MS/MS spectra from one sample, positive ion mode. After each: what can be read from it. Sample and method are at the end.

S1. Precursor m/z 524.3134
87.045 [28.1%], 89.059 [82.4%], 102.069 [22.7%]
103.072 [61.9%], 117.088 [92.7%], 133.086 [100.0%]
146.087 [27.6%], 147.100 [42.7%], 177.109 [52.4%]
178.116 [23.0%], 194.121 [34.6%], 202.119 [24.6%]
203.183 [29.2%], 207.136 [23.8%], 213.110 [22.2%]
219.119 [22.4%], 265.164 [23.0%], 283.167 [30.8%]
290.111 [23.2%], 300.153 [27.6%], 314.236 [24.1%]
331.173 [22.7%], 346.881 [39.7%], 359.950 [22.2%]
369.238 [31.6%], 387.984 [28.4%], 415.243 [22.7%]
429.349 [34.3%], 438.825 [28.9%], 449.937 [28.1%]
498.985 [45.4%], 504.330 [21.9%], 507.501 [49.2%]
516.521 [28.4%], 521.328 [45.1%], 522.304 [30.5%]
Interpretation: Low-mass fragments fit 89.059 C4H9O2+, 87.045 C4H7O2+. No formula scored well. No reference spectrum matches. It comes off at 5.1 min.

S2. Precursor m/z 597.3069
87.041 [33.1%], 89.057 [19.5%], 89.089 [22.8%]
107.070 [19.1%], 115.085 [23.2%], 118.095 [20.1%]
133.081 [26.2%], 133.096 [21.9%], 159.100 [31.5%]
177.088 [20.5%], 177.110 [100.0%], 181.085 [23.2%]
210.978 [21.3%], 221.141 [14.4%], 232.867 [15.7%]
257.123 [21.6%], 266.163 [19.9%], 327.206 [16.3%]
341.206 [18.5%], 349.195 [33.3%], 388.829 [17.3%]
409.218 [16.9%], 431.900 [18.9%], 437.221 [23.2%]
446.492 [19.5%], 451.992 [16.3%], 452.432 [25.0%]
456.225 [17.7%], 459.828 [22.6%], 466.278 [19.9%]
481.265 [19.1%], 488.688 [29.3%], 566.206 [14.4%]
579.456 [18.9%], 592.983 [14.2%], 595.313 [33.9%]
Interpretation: Low-mass fragments fit 133.096 C5H13N2O2+, 107.070 C4H11O3+. No formula scored well. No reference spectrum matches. It comes off at 5.1 min.

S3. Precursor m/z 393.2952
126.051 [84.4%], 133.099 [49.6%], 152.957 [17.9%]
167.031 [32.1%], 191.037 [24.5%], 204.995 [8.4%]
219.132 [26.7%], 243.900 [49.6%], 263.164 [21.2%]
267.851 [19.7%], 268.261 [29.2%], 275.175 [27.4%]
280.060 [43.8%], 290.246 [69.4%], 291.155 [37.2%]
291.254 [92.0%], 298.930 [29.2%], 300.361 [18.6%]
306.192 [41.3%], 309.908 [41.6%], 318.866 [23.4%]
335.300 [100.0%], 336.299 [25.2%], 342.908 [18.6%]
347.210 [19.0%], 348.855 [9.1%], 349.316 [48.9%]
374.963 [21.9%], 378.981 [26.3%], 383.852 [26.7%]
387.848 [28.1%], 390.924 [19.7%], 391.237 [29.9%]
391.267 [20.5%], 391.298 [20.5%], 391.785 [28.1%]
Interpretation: Tentative composition C24H41O4+. The call may need more than this one scan. It comes off at 5.2 min.

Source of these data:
Organism or sample type: Homo sapiens
Mass spectrometer: maXis
Preparation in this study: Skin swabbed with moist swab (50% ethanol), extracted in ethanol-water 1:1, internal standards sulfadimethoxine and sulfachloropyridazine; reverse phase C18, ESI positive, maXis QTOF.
Clinical group: healthy
Extract: ethanol-water 1:1
Material: facial skin swab
Method: C18 reverse phase, ESI positive, maXis
Dataset: Shiseido skin samples
Tags: skin, beauty products
